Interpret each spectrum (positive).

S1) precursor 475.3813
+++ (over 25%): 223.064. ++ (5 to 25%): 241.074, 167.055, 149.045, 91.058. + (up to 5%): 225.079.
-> Reads as siloxane background ion. (p = 0.95). Retention time: 0.4 min.

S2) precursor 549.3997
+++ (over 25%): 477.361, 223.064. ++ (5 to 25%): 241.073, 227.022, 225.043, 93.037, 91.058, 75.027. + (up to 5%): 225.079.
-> Reads as siloxane background ion. (p = 0.95). Retention time: 0.4 min.

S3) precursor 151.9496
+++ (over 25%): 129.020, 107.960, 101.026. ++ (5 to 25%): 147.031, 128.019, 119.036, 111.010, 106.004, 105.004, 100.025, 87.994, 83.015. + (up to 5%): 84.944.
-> Losses from the precursor: CO2 to 107.960. No formula scored well. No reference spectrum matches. Retention time: 0.6 min.

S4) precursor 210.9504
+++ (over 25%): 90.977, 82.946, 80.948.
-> Reads as inorganic or metal-containing ion. (p = 0.80). Retention time: 0.6 min.

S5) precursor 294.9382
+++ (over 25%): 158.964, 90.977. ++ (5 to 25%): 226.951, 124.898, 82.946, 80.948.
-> Reads as inorganic or metal-containing ion. (p = 0.80). Retention time: 0.6 min.

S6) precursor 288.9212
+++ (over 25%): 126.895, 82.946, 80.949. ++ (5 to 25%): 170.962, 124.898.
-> Reads as inorganic or metal-containing ion. (p = 0.80). Retention time: 0.6 min.

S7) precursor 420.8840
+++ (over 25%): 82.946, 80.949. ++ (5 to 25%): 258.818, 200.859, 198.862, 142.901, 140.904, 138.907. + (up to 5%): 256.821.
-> Reads as inorganic or metal-containing ion. (p = 0.80). Retention time: 0.6 min.

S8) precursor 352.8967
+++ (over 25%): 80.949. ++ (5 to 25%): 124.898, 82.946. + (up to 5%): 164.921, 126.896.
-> Reads as inorganic or metal-containing ion. (p = 0.80). Retention time: 0.6 min.

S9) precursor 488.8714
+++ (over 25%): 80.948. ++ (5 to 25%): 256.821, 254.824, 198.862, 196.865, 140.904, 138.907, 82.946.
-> Reads as inorganic or metal-containing ion. (p = 0.80). Retention time: 0.6 min.

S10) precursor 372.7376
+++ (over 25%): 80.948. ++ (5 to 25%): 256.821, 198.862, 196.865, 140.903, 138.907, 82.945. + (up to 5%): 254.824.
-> Reads as inorganic or metal-containing ion. (p = 0.80). Retention time: 0.7 min.

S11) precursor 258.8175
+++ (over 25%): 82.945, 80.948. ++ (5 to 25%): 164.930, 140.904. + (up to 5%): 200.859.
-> Reads as inorganic or metal-containing ion. (p = 0.80). Retention time: 0.7 min.

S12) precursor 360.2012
+++ (over 25%): 360.202 [C17H30NO7+ precursor], 102.092 [C5H12NO+], 82.946, 80.948. ++ (5 to 25%): 260.113 [C11H18NO6+], 198.862, 123.117 [C9H15+], 84.081 [C5H10N+], 81.071 [C6H9+].
-> Best ion formula, uncertain: C17H30NO7+. (p = 0.60). Retention time: 0.7 min.

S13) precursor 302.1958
+++ (over 25%): 302.196 [C15H28NO5+ precursor], 123.117 [C9H15+], 102.092 [C5H12NO+], 82.946, 80.949. ++ (5 to 25%): 202.107 [C9H16NO4+], 84.081 [C5H10N+], 81.071 [C6H9+]. + (up to 5%): 128.107 [C7H14NO+].
-> C15H28NO5+; most likely C15H27NO5 as [M+H]+. No structure assigned. (p = 0.72). Retention time: 0.7 min.

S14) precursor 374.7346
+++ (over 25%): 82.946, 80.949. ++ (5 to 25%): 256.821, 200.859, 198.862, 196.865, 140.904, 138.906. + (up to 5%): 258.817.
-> Reads as inorganic or metal-containing ion. (p = 0.80). Retention time: 0.7 min.

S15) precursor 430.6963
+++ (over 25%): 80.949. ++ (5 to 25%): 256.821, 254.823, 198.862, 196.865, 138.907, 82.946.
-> Reads as inorganic or metal-containing ion. (p = 0.80). Retention time: 0.7 min.

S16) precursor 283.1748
+++ (over 25%): 164.920, 133.086 [C6H13O3+], 89.060 [C4H9O2+], 80.949. ++ (5 to 25%): 283.177 [C12H27O7+ precursor], 224.877, 222.880, 186.912, 177.113 [C8H17O4+], 164.931, 82.946. + (up to 5%): 81.071 [C6H9+].
-> [M+H]+ of C12H26O7; best candidate, uncertain: Hexaethylene glycol, OCCOCCOCCOCCOCCOCCO. A better scan would help confirm this. (p = 0.57). Retention time: 0.8 min.
Ranked candidates for C12H26O7 [M+H]+: Hexaethylene glycol, OCCOCCOCCOCCOCCOCCO: 57%; other: 43%

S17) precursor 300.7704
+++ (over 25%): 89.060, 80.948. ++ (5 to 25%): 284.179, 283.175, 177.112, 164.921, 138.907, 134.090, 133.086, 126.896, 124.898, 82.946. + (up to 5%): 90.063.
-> Reads as inorganic or metal-containing ion. (p = 0.80). Retention time: 0.8 min.

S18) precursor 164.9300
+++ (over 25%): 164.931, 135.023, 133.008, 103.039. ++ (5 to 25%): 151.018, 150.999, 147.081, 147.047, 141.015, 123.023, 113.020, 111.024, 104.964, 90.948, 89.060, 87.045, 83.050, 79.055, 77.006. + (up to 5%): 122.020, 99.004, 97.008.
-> No formula scored well. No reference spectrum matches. Retention time: 0.8 min.

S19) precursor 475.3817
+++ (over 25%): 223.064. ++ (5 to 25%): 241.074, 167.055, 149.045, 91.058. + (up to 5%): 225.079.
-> Reads as siloxane background ion. (p = 0.95). Retention time: 0.9 min.

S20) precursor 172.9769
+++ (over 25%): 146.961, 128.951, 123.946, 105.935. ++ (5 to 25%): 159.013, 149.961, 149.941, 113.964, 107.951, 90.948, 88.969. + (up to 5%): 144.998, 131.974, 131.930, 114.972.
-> Reads as inorganic or metal-containing ion. (p = 0.80). Retention time: 0.9 min.

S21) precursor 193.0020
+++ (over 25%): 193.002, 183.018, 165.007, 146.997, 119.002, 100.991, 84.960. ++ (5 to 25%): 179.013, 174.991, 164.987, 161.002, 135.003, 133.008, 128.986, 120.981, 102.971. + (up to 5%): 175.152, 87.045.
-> Probably not a sample metabolite as such: calcium adduct ion, CaC4H9O6+. (p = 0.97). Retention time: 0.9 min.

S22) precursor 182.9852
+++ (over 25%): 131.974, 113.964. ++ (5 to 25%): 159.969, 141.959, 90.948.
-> Reads as inorganic or metal-containing ion. (p = 0.80). Retention time: 1.0 min.

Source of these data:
Acquired on: Q Exactive
This injection: run type: blank; method: positive mode
Title: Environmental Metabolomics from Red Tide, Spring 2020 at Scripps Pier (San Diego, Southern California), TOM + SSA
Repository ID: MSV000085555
